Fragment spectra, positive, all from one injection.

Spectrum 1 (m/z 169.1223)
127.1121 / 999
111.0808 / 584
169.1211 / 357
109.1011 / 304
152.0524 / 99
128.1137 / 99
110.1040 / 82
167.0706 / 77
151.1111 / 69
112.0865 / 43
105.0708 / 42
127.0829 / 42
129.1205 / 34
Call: Precursor loses C2H2O to 127.1121, C2H4O2 to 109.1011. Fragment formulas: 151.1111 C10H15O+, 127.1121 C8H15O+, 111.0808 C7H11O+, 109.1011 C8H13+, 105.0708 C8H9+. Likely formula C10H16O2 ([M+H]+, ion C10H17O2+). (p = 0.83). tR 2.7 min.
Structure candidates for C10H16O2 [M+H]+, most likely first: 2-methyl-2-(2-oxopropyl)cyclohexan-1-one, CC(=O)CC1(C)CCCCC1=O (0.05); 4,5-dimethyloct-4-ene-2,7-dione, CC(=O)CC(C)=C(C)CC(C)=O (0.04); 1-(2,5-dimethyl-3,4-dihydropyran-2-yl)propan-2-one, CC(=O)CC1(C)CCC(C)=CO1 (0.04); 4-methylnon-3-ene-2,8-dione, CC(=O)C=C(C)CCCC(C)=O (0.03); none of these (0.84)

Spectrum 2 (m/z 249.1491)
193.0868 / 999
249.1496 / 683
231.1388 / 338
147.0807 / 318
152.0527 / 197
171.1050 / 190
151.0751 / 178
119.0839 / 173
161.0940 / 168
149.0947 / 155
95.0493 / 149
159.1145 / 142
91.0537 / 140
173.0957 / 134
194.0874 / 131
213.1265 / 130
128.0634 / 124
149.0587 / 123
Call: Precursor loses H2O to 231.1388, 2 H2O to 213.1265, C4H8 to 193.0868. Fragment formulas: 231.1388 C15H19O2+, 193.0868 C11H13O3+, 151.0751 C9H11O2+, 147.0807 C10H11O+. Likely formula C15H20O3 ([M+H]+, ion C15H21O3+). (p = 0.84). tR 2.8 min.

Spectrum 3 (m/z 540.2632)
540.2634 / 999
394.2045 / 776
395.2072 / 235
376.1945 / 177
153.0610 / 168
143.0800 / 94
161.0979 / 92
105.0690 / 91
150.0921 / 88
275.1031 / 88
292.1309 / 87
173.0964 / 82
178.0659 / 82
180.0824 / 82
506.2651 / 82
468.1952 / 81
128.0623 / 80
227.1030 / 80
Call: Precursor loses C6H10O4 to 394.2045. Small ions: 150.0921 C9H12NO+. tR 2.9 min.

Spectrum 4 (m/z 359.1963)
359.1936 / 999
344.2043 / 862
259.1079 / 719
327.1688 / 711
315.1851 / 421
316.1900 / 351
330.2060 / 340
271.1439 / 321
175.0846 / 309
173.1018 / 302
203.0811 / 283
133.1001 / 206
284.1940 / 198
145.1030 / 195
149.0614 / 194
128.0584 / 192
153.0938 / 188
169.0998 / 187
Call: Precursor loses CH4O to 327.1688, HNCO to 316.1900. tR 3.1 min.

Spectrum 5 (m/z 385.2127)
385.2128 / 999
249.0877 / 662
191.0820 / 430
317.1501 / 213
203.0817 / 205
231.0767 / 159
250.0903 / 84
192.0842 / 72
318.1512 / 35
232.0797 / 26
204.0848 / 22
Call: Precursor loses C5H8 to 317.1501. Peaks explained: 249.0877 C12H13N2O4+, 191.0820 C10H11N2O2+. Ion formula probably C22H29N2O4+. (p = 0.81). tR 3.2 min.

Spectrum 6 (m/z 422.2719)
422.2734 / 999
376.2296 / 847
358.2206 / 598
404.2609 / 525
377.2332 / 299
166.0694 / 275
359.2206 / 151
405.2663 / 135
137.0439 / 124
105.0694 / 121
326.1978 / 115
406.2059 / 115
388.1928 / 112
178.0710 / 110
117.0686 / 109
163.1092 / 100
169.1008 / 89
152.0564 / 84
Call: Precursor loses H2O to 404.2609, C2H6O to 376.2296. Small ions: 169.1008 C13H13+, 105.0694 C8H9+. tR 3.2 min.

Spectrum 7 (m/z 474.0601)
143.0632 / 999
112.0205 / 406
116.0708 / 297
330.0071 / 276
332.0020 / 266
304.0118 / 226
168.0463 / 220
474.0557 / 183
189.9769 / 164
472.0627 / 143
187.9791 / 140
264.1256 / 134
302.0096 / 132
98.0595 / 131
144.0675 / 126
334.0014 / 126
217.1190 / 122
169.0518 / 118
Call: Small ions: 116.0708 C5H10NO2+. tR 3.2 min.

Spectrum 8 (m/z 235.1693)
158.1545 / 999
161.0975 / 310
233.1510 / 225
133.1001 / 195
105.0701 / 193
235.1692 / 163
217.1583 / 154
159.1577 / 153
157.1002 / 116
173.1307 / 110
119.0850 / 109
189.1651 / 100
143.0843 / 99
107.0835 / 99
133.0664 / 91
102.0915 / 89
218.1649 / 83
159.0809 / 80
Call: Precursor loses H2O to 217.1583. Small ions: 158.1545 C9H20NO+, 119.0850 C9H11+, 105.0701 C8H9+. tR 3.3 min.

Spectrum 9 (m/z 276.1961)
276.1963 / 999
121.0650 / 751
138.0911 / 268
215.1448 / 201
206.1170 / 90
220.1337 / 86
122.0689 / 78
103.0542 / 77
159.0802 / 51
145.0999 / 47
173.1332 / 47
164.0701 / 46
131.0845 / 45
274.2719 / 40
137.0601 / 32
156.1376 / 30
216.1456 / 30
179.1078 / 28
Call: Precursor loses C4H8 to 220.1337. Main product ions: 220.1337 C13H18NO2+, 206.1170 C12H16NO2+, 159.0802 C11H11O+, 138.0911 C8H12NO+, 121.0650 C8H9O+, 103.0542 C8H7+. Likely formula C17H25NO2 ([M+H]+, ion C17H26NO2+). (p = 0.75). tR 3.4 min.

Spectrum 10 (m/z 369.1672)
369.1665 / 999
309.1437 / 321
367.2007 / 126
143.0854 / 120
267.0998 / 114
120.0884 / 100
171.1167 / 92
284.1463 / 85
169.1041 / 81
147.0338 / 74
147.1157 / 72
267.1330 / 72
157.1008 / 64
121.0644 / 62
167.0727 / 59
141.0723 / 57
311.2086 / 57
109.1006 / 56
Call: Precursor loses C2H4O2 to 309.1437. Fragments: 171.1167 C13H15+, 157.1008 C12H13+, 147.1157 C11H15+, 143.0854 C11H11+, 121.0644 C8H9O+, 109.1006 C8H13+. Ion formula probably C20H26NaO5+. tR 3.6 min.

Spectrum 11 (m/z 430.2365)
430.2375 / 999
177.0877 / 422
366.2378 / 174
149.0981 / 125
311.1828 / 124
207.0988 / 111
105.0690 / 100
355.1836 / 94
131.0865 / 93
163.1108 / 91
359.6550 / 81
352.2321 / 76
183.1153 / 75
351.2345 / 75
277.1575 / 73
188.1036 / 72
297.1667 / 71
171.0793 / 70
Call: Small ions: 131.0865 C10H11+. tR 3.7 min.

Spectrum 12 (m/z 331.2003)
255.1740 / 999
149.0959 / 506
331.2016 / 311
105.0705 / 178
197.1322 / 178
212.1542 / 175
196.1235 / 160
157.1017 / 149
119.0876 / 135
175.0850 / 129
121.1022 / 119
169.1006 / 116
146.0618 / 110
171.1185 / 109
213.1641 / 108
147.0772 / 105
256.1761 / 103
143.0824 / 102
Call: Small ions: 169.1006 C13H13+, 157.1017 C12H13+, 105.0705 C8H9+. Tentative formulas, best first: C19H27N2O3+ (65% of fragment height). tR 3.9 min.

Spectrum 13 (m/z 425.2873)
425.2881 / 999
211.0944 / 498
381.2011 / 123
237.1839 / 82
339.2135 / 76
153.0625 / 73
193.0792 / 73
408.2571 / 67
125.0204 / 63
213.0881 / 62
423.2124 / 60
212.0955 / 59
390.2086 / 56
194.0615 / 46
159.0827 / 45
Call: Unknown. tR 4.0 min.

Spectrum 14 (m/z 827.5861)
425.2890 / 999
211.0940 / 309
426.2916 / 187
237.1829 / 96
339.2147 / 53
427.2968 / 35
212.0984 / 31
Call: Fragment formulas: 237.1829 C13H26NaO2+, 211.0940 C9H16NaO4+. Ion formula probably C44H84NaO12+. (p = 0.80). tR 4.1 min.

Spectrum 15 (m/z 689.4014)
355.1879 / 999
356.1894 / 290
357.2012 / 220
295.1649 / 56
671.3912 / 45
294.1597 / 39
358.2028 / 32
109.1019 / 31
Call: Tentative formulas, best first: C37H57N2O10+ (91% of fragment height). tR 4.2 min.

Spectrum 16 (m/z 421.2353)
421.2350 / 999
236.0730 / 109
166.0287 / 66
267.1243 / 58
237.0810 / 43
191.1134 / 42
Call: Composition C25H34NaO4+; not identified further. Another ion of the same compound would help confirm this. tR 4.3 min.

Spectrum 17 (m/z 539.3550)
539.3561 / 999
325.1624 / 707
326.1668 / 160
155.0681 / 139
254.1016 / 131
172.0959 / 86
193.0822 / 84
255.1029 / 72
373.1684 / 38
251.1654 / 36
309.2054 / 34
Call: Ion formula probably C28H52NaO8+. (p = 0.66). tR 5.0 min.

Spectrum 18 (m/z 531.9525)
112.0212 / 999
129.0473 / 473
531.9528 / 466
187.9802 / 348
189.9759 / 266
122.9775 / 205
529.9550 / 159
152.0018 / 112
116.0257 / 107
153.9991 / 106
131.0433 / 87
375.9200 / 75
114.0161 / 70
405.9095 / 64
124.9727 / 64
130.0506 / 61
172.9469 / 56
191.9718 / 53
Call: Fragment formulas: 405.9095 C10H9BrN5O2S3+, 129.0473 C5H9N2S+, 124.9727 C2H5O2S2+, 112.0212 C5H6NS+. Ion formula probably C15H15BrN7O4S3+. (p = 0.51). tR 5.0 min.

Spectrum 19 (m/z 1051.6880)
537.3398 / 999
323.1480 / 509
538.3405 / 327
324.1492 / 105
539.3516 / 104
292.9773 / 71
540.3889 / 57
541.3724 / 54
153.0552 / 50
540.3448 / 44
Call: Ion formula probably C56H100NaO16+. Another ion of the same compound would help confirm this. Much of the strong signal is not assigned to this ion. tR 5.8 min.

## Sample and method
Species: Cyanobacteria
Mass spectrometer: maXis
Title: Cyanobacteria Plate 32 33 34
Repository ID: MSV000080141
